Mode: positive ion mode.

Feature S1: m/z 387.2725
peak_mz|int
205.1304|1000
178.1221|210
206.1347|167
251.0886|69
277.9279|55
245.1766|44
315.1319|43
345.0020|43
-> Tentative composition C20H36N4NaO2+. This scan alone may not settle the call. RT 217 s.
Peak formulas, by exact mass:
- 178.1221: C11H16NO+
- 205.1304: C10H18N2NaO+
- 245.1766: C14H21N4+

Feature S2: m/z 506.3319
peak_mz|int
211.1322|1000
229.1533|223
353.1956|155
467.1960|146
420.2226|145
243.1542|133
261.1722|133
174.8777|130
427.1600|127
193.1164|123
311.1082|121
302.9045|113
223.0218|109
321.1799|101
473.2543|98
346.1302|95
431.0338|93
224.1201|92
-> Tentative composition C25H48NO9+. RT 375 s.

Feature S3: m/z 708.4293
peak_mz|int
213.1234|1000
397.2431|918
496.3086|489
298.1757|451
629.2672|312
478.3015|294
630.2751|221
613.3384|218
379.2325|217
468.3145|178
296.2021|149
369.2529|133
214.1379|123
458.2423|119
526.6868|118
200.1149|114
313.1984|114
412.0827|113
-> Tentative composition C34H58N7O9+. This scan alone may not settle the call. RT 191 s.
Candidates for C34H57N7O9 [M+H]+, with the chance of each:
- 23% CC(C)C(NC(=O)C(NC(=O)C1CCCN1C(=O)C(N)C(C)O)C(C)C)C(=O)NC(C(=O)N1CCCC1C(=O)N1CCCC1C(=O)O)C(C)C
- 77% other
Peak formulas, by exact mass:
- 200.1149: C7H14N5O2+
- 213.1234: C10H17N2O3+
- 298.1757: C14H24N3O4+
- 313.1984: C13H25N6O3+
- 369.2529: C23H33N2O2+
- 412.0827: C13H14N7O9+
- 458.2423: C25H34N2O6+•
- 496.3086: C19H42N7O8+

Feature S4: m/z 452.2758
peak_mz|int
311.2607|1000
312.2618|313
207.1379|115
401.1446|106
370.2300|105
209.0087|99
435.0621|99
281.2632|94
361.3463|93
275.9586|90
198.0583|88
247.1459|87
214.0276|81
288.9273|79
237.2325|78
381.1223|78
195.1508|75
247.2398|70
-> Tentative composition C21H43NO7P+. RT 365 s.

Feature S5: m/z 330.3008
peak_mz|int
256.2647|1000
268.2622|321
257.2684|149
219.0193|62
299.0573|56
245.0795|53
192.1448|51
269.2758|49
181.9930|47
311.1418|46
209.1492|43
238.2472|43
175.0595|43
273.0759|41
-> Composition C19H40NO3+; not identified further. This scan alone may not settle the call. RT 377 s.

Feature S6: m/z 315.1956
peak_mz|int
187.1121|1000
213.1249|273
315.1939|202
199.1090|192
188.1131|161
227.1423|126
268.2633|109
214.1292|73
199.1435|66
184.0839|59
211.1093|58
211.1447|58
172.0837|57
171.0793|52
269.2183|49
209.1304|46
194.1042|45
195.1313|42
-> Ion C20H27O3+, likely [M+H]+ of C20H26O3; structure open. This scan alone may not settle the call. RT 379 s.
Candidates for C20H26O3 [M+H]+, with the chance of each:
- 36% CC(C)c1ccc2c(c1)C(=O)CC1C(C)(C(=O)O)CCCC21C
- 3% 12-Oxograndiflorenic acid, C=C1CC23CCC4C(C)(C(=O)O)CCCC4(C)C2=CC(=O)C1C3
- 61% other
Peak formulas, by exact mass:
- 171.0793: C12H11O+
- 187.1121: C13H15O+
- 227.1423: C16H19O+ (loss of C4H8O2)
- 315.1939: C20H27O3+ precursor

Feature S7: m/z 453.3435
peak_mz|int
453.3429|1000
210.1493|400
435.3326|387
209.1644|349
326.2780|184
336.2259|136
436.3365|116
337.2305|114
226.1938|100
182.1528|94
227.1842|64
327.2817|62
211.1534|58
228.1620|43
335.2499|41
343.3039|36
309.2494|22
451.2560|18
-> Composition C24H45N4O4+; not identified further. This scan alone may not settle the call. RT 199 s.
Peak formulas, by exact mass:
- 209.1644: C12H21N2O+
- 210.1493: C12H20NO2+
- 228.1620: C15H20N2+•
- 309.2494: C13H33N4O4+
- 435.3326: C24H43N4O3+ (loss of H2O)
- 453.3429: C24H45N4O4+ precursor

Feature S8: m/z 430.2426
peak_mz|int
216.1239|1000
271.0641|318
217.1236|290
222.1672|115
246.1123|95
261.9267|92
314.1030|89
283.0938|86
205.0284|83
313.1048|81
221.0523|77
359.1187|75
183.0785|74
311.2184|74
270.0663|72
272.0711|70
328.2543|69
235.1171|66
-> Tentative composition C21H36NO8+. RT 197 s.

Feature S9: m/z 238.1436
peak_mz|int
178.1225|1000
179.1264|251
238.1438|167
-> Ion C13H20NO3+, likely [M+H]+ of C13H19NO3; structure open. RT 295 s.
Peak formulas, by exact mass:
- 178.1225: C11H16NO+ (loss of C2H4O2)
- 238.1438: C13H20NO3+ precursor

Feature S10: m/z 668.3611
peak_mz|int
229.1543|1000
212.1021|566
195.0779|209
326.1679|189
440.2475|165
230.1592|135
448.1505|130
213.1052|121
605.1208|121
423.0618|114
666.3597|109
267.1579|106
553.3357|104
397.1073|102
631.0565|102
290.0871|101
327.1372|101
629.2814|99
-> Ion C30H50N7O10+, likely [M+H]+ of C30H49N7O10; structure open. This scan alone may not settle the call. RT 200 s.
Peak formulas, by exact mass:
- 195.0779: C12H9N3+•
- 212.1021: C9H14N3O3+
- 229.1543: C11H21N2O3+
- 267.1579: C15H23O4+
- 327.1372: C23H19O2+
- 553.3357: C26H45N6O7+

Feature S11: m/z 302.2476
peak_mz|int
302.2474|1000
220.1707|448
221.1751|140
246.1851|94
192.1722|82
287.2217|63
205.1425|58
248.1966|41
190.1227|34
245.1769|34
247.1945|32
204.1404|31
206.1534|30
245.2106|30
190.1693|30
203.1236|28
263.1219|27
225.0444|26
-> Composition C20H32NO+; not identified further. This scan alone may not settle the call. RT 385 s.

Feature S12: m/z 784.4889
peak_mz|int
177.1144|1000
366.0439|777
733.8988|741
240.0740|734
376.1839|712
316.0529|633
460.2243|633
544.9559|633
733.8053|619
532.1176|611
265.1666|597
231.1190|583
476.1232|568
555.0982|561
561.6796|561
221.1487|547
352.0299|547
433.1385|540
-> Tentative composition C34H74NO18+. This scan alone may not settle the call. Much of the strong signal is not assigned to this ion. RT 219 s.

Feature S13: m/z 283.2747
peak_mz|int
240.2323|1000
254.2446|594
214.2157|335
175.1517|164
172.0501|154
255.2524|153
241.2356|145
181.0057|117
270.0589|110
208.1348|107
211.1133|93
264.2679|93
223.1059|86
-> Tentative composition C17H35N2O+. This scan alone may not settle the call. Much of the strong signal is not assigned to this ion. RT 326 s.

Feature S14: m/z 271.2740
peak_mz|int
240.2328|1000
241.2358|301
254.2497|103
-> Tentatively N-[3-(methylamino)propyl]dodecanamide, CCCCCCCCCCCC(=O)NCCCNC or a related isomer (C16H34N2O, [M+H]+). This scan alone may not settle the call. RT 315 s.
Candidates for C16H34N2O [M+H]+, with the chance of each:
- 61% N-[3-(methylamino)propyl]dodecanamide, CCCCCCCCCCCC(=O)NCCCNC
- 39% other
Peak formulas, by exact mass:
- 240.2328: C15H30NO+ (loss of CH5N)

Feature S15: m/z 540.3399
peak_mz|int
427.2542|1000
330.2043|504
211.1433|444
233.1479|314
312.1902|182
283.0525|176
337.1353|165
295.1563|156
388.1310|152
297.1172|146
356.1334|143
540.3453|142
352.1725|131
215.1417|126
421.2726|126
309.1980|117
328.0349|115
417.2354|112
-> Ion C26H46N5O7+, likely [M+H]+ of C26H45N5O7; structure open. This scan alone may not settle the call. RT 189 s.
Candidates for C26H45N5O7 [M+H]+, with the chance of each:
- 8% CCC(C)C(N)C(=O)N1CCCC1C(=O)N1CCCC1C(=O)NC(C(=O)NC(C(=O)O)C(C)O)C(C)CC (in silico)
- 5% CCC(C)C(N)C(=O)N1CCCC1C(=O)N1CCCC1C(=O)NC(CC(C)C)C(=O)NC(C(=O)O)C(C)O
- 87% other
Peak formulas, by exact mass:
- 211.1433: C11H19N2O2+
- 215.1417: C13H17N3+•
- 312.1902: C15H26N3O4+
- 352.1725: C16H24N4O5+•
- 356.1334: C14H20N4O7+•
- 417.2354: C18H33N4O7+
- 427.2542: C20H35N4O6+

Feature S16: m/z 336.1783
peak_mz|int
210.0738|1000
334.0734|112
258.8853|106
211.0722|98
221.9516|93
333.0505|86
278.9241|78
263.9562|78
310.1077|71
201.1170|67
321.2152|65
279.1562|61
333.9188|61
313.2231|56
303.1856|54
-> Tentative composition C16H27NNaO5+. Another ion of the same compound would help confirm this. RT 247 s.
Peak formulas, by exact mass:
- 210.0738: C8H13NNaO4+
- 279.1562: C14H24NaO4+ (loss of C2H3NO)

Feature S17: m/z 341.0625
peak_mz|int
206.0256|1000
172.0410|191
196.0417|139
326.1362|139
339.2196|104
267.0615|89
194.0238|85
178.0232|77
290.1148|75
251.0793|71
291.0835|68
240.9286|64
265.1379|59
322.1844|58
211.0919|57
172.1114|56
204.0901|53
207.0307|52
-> Tentative composition C14H17N2O4S2+. This scan alone may not settle the call. RT 238 s.

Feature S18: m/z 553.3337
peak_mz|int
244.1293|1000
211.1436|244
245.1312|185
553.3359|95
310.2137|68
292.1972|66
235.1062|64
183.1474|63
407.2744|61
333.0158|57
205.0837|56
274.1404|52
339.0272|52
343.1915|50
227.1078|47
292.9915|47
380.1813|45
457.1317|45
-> Tentative composition C26H45N6O7+. RT 171 s.
Candidates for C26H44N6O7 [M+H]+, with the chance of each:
- 19% CC(C)CC(N)C(=O)N1CCCC1C(=O)NC(C(=O)N1CCCC1C(=O)NC(CCC(N)=O)C(=O)O)C(C)C
- 81% other
Peak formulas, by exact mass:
- 205.0837: C8H9N6O+
- 211.1436: C11H19N2O2+
- 244.1293: C10H18N3O4+
- 274.1404: C11H20N3O5+
- 292.1972: C11H26N5O4+
- 343.1915: C21H27O4+
- 380.1813: C18H26N3O6+
- 553.3359: C26H45N6O7+ precursor

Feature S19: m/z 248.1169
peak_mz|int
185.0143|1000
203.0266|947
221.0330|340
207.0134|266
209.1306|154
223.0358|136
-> Tentative composition C10H19ClN3O2+. This scan alone may not settle the call. Much of the strong signal is not assigned to this ion. RT 410 s.

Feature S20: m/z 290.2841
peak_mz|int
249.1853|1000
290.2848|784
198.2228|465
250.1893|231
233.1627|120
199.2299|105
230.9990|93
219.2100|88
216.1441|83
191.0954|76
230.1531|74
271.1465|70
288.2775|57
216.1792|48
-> Tentative composition C20H36N+. RT 382 s.

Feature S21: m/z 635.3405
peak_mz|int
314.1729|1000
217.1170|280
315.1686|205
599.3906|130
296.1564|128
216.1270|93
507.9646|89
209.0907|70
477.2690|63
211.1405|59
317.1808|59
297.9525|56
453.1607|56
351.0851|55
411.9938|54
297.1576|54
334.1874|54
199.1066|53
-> Ion C30H47N6O9+, likely [M+H]+ of C30H46N6O9; structure open. This scan alone may not settle the call. RT 182 s.
Candidates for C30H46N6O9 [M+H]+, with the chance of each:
- 11% CC(C)CC(NC(=O)C1CCCN1C(=O)C1CCC(=O)N1)C(=O)N1CCCC1C(=O)N1CCCC1C(=O)NC(C(=O)O)C(C)O (in silico)
- 89% other
Peak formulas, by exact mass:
- 211.1405: C6H19N4O4+
- 296.1564: C9H22N5O6+
- 317.1808: C13H25N4O5+
- 334.1874: C16H24N5O3+
- 453.1607: C19H25N4O9+
- 477.2690: C24H37N4O6+

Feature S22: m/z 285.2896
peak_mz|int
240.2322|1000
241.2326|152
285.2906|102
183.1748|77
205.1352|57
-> Ion C17H37N2O+, likely [M+H]+ of C17H36N2O; structure open. RT 324 s.
Candidates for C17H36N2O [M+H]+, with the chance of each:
- 34% N-[3-(Dimethylamino)propyl]dodecanamide, CCCCCCCCCCCC(=O)NCCCN(C)C
- 6% N-[2-(dimethylamino)ethyl]tridecanamide, CCCCCCCCCCCCC(=O)NCCN(C)C
- 4% N-[3-(ethylamino)propyl]dodecanamide, CCCCCCCCCCCC(=O)NCCCNCC
- 56% other
Peak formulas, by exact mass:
- 183.1748: C12H23O+
- 240.2322: C15H30NO+ (loss of C2H7N)
- 285.2906: C17H37N2O+ precursor

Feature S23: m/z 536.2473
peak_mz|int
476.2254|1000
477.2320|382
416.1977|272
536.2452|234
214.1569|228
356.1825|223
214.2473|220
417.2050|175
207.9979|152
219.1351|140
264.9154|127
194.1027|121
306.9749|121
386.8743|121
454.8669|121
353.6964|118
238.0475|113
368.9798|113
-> Tentative composition C25H39NNaO10+. This scan alone may not settle the call. RT 340 s.
Peak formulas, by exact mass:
- 194.1027: C7H16NO5+
- 207.9979: C7H5NaO6+•
- 214.1569: C13H21NNa+
- 219.1351: C12H20NaO2+
- 356.1825: C19H27NNaO4+
- 476.2254: C23H35NNaO8+ (loss of C2H4O2)
- 477.2320: C23H36NNaO8+•
- 536.2452: C25H39NNaO10+ precursor

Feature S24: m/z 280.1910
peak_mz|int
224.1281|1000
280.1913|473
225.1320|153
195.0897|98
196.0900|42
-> Ion C16H26NO3+, likely [M+H]+ of C16H25NO3; structure open. This scan alone may not settle the call. RT 388 s.
Peak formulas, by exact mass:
- 224.1281: C12H18NO3+ (loss of C4H8)
- 280.1913: C16H26NO3+ precursor

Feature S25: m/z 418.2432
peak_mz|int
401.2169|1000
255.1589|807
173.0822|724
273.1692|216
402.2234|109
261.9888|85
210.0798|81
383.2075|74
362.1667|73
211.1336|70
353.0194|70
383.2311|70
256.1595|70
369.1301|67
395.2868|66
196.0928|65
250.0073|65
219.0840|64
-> Tentative composition C20H36NO8+. This scan alone may not settle the call. RT 353 s.
Peak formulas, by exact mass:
- 211.1336: C12H19O3+
- 255.1589: C14H23O4+
- 273.1692: C14H25O5+
- 383.2075: C20H31O7+ (loss of H2O + NH3)
- 401.2169: C20H33O8+ (loss of NH3)
- 402.2234: C20H34O8+•

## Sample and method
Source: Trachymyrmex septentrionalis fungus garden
MS platform: maXis
Sample: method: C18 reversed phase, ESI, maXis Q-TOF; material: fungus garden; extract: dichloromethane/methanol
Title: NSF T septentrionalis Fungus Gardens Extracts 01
